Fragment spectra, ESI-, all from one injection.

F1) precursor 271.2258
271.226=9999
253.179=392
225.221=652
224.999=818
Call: Ion formula probably C16H31O3-. tR 10.2 min. CE 25.

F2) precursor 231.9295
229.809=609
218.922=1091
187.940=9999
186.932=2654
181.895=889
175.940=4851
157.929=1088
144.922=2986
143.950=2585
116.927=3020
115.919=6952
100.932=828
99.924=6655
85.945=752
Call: Likely inorganic or metal-containing ion. tR 10.2 min. CE 25.

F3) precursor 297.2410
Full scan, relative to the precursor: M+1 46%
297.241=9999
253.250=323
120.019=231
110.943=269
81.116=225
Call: Ion formula probably C18H33O3-. This scan alone may not settle the call. tR 10.2 min. CE 25.

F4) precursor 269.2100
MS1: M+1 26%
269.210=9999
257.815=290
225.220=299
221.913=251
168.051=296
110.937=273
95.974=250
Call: Ion formula probably C16H29O3-. This scan alone may not settle the call. tR 10.2 min. CE 25.

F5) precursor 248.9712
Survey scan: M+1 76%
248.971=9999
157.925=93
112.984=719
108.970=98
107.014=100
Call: Likely inorganic or metal-containing ion. tR 10.2 min. CE 25.

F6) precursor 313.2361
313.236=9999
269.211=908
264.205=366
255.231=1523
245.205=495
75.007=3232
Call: C18H33O4-; most likely C18H34O4 as [M-H]-. No structure assigned. tR 10.2 min. CE 25.

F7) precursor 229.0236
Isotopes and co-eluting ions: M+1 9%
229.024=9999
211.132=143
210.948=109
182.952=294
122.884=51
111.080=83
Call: Likely inorganic or metal-containing ion. This scan alone may not settle the call. tR 10.2 min. CE 25.

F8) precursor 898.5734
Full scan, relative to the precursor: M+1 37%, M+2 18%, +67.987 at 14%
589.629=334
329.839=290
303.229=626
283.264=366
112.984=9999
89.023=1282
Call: Ion formula C48H85NO12P-; adduct and structure open. This scan alone may not settle the call. Some main peaks are unassigned, so the spectrum may be mixed. tR 10.2 min. CE 25.

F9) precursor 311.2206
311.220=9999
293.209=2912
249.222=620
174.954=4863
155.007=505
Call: Ion formula probably C18H31O4-. tR 10.2 min. CE 25.

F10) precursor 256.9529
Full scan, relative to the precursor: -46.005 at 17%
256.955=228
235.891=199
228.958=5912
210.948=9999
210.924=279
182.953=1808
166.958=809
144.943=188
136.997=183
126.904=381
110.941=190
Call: Likely inorganic or metal-containing ion. tR 10.2 min. CE 25.

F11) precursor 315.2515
315.251=9999 C18H35O4- (precursor)
287.221=353 C16H31O4- (loss of C2H4)
147.993=197
Call: C18H35O4-; most likely C18H36O4 as [M-H]-. No structure assigned. This scan alone may not settle the call. tR 10.2 min. CE 25.
Structure candidates for C18H36O4 [M-H]-, most likely first: 9,18-dihydroxyoctadecanoic acid, O=C(O)CCCCCCCC(O)CCCCCCCCCO (18%); 9,10-Dihydroxystearic acid, CCCCCCCCC(O)C(O)CCCCCCCC(=O)O (12%); 10,18-dihydroxyoctadecanoic acid, O=C(O)CCCCCCCCC(O)CCCCCCCCO (9%); not listed (61%)

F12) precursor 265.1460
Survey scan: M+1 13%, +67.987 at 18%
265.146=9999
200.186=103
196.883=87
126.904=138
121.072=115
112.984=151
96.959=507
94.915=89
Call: Likely inorganic or metal-containing ion. tR 10.3 min. CE 25.

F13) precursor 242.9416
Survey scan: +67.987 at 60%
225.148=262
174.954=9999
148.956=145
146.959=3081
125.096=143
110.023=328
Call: Likely inorganic or metal-containing ion. tR 10.3 min. CE 25.

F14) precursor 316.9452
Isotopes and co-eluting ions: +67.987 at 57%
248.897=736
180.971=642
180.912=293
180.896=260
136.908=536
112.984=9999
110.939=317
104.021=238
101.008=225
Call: Likely inorganic or metal-containing ion. tR 10.3 min. CE 25.

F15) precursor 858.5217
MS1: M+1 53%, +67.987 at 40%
790.535=8295 C45H77NO8P- (loss of CHNaO2)
790.380=739
523.250=485
505.612=476
480.307=1533
327.231=9999 C22H31O2-
305.238=976
304.233=886
303.229=711 C18H32NaO2-
283.262=4687 C18H35O2-
283.237=1902
266.811=522
236.027=464
146.977=531
140.009=473
96.958=600
Call: Likely the lipid PE 40:6 (C45H78NO8P, [M-H+HCOONa]-). Another ion of the same compound would help confirm this. tR 10.3 min. CE 25.

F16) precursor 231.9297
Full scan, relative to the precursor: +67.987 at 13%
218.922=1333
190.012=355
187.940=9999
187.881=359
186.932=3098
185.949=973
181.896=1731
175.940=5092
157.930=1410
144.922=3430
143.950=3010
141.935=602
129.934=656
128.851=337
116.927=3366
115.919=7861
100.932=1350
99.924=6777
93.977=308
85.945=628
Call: Likely inorganic or metal-containing ion. tR 10.3 min. CE 25.

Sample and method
Sample origin: Mus musculus
Acquired on: Thermo Q Exactive Plus Orbitrap
Treatment: normal diet
Method: negative mode, reversed phase C18
Time: 16 weeks
Genotype: wild type
Material: liver
Sample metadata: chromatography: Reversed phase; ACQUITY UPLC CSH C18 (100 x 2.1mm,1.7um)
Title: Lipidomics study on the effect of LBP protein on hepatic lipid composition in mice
